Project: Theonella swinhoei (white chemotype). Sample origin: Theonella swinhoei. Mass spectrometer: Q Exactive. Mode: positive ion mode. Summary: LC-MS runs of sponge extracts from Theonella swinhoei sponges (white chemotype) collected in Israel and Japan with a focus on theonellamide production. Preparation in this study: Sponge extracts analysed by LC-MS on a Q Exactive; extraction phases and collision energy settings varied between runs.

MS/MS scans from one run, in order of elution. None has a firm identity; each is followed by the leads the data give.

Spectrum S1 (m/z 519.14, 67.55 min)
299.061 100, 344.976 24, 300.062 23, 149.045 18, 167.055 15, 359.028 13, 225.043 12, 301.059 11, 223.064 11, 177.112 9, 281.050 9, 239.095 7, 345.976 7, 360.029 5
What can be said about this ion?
Reads as siloxane background ion. Confidence 0.95.

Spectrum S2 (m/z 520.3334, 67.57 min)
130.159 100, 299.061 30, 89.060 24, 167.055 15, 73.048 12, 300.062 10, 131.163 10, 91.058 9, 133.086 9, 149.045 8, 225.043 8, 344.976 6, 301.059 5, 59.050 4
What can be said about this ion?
Low-mass fragments fit 130.159 C8H20N+, 89.060 C4H9O2+. Often a marker: 89.060 (polyethylene glycol unit); isomers are possible. No confident formula. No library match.

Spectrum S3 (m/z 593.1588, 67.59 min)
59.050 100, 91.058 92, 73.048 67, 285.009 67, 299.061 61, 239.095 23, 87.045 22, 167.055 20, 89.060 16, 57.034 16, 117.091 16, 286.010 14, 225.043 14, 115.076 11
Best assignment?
Reads as siloxane background ion. Confidence 0.95.

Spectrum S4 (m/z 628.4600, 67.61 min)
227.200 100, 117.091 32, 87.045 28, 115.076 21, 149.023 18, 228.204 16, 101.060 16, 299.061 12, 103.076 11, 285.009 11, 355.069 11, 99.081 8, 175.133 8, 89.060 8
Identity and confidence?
Low-mass fragments fit 117.091 C6H13O2+, 115.076 C6H11O2+, 103.076 C5H11O2+, 101.060 C5H9O2+, 99.081 C6H11O+, 89.060 C4H9O2+, 87.045 C4H7O2+. No confident formula. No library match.

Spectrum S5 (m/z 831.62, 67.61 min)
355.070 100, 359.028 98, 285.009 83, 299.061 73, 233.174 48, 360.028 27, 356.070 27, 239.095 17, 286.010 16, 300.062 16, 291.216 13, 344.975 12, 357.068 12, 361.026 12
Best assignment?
Reads as siloxane background ion. Confidence 0.95.

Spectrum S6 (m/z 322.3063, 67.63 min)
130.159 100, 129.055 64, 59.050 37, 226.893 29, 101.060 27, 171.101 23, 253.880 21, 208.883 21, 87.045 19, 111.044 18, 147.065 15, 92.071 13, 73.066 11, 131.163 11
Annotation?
Low-mass fragments fit 130.159 C8H20N+, 111.044 C6H7O2+, 101.060 C5H9O2+, 92.071 C3H10NO2+, 87.045 C4H7O2+, 73.066 C4H9O+, 59.050 C3H7O+. No confident formula. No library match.

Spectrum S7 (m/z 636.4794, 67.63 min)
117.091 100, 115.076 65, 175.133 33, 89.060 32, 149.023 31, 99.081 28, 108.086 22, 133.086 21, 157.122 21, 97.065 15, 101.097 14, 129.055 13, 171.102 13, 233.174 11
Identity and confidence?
Low-mass fragments fit 117.091 C6H13O2+, 115.076 C6H11O2+, 101.097 C6H13O+, 99.081 C6H11O+, 97.065 C6H9O+, 89.060 C4H9O2+. Often a marker: 89.060 (polyethylene glycol unit); isomers are possible. No confident formula. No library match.

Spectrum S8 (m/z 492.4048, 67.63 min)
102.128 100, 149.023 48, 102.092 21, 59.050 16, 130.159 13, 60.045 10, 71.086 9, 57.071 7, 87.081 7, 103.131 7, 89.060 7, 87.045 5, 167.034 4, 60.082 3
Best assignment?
Low-mass fragments fit 130.159 C8H20N+, 102.128 C6H16N+, 102.092 C5H12NO+, 89.060 C4H9O2+, 87.081 C5H11O+, 87.045 C4H7O2+, 71.086 C5H11+, 60.045 C2H6NO+, 59.050 C3H7O+, 57.071 C4H9+. No confident formula. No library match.

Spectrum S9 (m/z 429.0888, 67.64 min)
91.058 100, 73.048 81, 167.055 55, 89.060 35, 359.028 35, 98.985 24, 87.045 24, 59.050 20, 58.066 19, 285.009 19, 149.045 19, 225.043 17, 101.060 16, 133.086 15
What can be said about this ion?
Reads as metal adduct ion. Confidence 0.97.

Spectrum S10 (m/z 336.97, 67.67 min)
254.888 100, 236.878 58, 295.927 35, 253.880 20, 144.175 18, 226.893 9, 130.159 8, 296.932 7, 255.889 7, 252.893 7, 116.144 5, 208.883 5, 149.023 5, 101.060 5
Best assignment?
Low-mass fragments fit 130.159 C8H20N+, 116.144 C7H18N+. No confident formula. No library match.

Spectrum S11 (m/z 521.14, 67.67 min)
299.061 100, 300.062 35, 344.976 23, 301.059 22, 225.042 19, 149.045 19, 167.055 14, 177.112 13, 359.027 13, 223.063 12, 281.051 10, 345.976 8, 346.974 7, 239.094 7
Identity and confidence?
Reads as siloxane background ion. Confidence 0.95.

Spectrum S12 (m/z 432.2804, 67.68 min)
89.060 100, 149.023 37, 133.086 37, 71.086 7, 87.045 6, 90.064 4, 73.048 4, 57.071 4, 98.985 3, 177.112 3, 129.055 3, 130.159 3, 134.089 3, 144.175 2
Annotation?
Low-mass fragments fit 89.060 C4H9O2+, 87.045 C4H7O2+, 71.086 C5H11+. Often a marker: 89.060 (polyethylene glycol unit); isomers are possible. No confident formula. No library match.

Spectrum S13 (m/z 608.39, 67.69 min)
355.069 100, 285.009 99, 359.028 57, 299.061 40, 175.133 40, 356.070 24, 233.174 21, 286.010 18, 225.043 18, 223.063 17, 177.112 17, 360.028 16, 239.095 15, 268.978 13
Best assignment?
Reads as siloxane background ion. Confidence 0.95.

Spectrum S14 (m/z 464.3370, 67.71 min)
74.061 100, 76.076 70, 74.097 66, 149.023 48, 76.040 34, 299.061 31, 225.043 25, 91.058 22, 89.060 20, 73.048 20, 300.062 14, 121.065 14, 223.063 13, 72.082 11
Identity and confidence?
Low-mass fragments fit 121.065 C8H9O+, 89.060 C4H9O2+, 76.076 C3H10NO+, 76.040 C2H6NO2+, 74.097 C4H12N+, 74.061 C3H8NO+, 72.082 C4H10N+. Often a marker: 89.060 (polyethylene glycol unit); isomers are possible. No confident formula. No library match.

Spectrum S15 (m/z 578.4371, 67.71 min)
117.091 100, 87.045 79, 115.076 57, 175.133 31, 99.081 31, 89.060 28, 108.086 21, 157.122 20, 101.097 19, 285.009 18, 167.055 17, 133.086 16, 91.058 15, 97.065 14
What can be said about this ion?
Low-mass fragments fit 117.091 C6H13O2+, 115.076 C6H11O2+, 101.097 C6H13O+, 99.081 C6H11O+, 97.065 C6H9O+, 89.060 C4H9O2+, 87.045 C4H7O2+. Often a marker: 89.060 (polyethylene glycol unit); isomers are possible. No confident formula. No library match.

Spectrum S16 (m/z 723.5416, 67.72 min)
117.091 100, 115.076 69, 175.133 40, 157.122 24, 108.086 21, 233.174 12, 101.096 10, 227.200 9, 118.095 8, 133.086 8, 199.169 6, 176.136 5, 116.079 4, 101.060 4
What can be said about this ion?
Low-mass fragments fit 117.091 C6H13O2+, 115.076 C6H11O2+, 101.096 C6H13O+. No confident formula. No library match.

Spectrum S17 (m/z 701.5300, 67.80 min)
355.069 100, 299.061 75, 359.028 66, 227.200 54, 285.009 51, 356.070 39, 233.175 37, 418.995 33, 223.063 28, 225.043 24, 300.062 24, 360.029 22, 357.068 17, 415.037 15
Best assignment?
Reads as siloxane background ion. Confidence 0.95.

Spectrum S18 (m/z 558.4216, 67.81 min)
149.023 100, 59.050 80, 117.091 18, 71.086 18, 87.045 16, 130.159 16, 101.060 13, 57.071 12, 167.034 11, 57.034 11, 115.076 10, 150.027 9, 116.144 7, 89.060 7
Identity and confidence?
Low-mass fragments fit 130.159 C8H20N+, 117.091 C6H13O2+, 116.144 C7H18N+, 115.076 C6H11O2+, 101.060 C5H9O2+, 89.060 C4H9O2+, 87.045 C4H7O2+, 71.086 C5H11+, 59.050 C3H7O+, 57.071 C4H9+, 57.034 C3H5O+. No confident formula. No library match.

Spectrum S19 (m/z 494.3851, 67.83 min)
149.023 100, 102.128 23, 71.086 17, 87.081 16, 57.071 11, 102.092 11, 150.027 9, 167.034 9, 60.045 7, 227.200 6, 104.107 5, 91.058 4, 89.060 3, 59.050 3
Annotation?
Low-mass fragments fit 102.128 C6H16N+, 102.092 C5H12NO+, 87.081 C5H11O+, 71.086 C5H11+, 60.045 C2H6NO+, 57.071 C4H9+. No confident formula. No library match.

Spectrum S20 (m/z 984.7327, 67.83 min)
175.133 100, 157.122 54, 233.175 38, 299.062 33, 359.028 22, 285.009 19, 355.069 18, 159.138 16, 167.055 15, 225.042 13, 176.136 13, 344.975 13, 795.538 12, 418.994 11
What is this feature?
Reads as siloxane background ion. Confidence 0.95.

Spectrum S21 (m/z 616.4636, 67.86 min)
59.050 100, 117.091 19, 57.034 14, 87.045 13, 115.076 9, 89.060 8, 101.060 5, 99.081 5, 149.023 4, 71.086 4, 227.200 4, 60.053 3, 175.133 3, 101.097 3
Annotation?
Low-mass fragments fit 117.091 C6H13O2+, 115.076 C6H11O2+, 101.060 C5H9O2+, 99.081 C6H11O+, 89.060 C4H9O2+, 87.045 C4H7O2+, 59.050 C3H7O+, 57.034 C3H5O+. No confident formula. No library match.

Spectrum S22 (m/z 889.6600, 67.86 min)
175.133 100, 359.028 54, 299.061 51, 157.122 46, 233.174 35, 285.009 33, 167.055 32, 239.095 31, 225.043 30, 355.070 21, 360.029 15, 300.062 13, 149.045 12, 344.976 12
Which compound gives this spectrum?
Reads as siloxane background ion. Confidence 0.95.

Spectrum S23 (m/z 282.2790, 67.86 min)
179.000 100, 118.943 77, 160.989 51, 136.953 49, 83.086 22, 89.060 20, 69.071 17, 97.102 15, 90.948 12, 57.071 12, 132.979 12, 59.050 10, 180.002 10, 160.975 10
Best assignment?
Low-mass fragments fit 97.102 C7H13+, 83.086 C6H11+, 69.071 C5H9+, 59.050 C3H7O+, 57.071 C4H9+. No confident formula. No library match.

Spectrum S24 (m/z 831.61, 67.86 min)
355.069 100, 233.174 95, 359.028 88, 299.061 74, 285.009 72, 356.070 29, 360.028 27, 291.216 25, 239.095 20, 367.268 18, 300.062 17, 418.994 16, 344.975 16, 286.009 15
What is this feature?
Reads as siloxane background ion. Confidence 0.95.

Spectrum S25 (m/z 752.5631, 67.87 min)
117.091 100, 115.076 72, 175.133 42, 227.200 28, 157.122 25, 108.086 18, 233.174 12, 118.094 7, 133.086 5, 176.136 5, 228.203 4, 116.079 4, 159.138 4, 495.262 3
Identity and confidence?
Low-mass fragments fit 117.091 C6H13O2+, 115.076 C6H11O2+. No confident formula. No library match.

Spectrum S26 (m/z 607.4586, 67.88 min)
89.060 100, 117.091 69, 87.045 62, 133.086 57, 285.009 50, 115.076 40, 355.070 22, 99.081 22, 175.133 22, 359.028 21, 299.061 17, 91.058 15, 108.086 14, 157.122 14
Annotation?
Low-mass fragments fit 117.091 C6H13O2+, 115.076 C6H11O2+, 99.081 C6H11O+, 89.060 C4H9O2+, 87.045 C4H7O2+. Often a marker: 89.060 (polyethylene glycol unit); isomers are possible. No confident formula. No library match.

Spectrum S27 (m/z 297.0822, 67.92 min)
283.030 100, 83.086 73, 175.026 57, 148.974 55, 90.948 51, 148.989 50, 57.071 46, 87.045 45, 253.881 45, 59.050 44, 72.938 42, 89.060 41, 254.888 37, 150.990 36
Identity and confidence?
Low-mass fragments fit 89.060 C4H9O2+, 87.045 C4H7O2+, 83.086 C6H11+, 59.050 C3H7O+, 57.071 C4H9+. Often a marker: 89.060 (polyethylene glycol unit); isomers are possible. No confident formula. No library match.

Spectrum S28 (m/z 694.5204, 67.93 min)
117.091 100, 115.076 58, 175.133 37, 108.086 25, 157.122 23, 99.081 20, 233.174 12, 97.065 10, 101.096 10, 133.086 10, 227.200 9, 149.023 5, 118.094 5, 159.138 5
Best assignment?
Low-mass fragments fit 117.091 C6H13O2+, 115.076 C6H11O2+, 101.096 C6H13O+, 99.081 C6H11O+, 97.065 C6H9O+. No confident formula. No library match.

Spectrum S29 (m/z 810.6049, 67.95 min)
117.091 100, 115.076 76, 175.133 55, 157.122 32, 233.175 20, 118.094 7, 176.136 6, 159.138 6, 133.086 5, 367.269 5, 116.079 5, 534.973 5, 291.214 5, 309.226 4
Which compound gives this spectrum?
Low-mass fragments fit 117.091 C6H13O2+, 115.076 C6H11O2+. No confident formula. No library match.
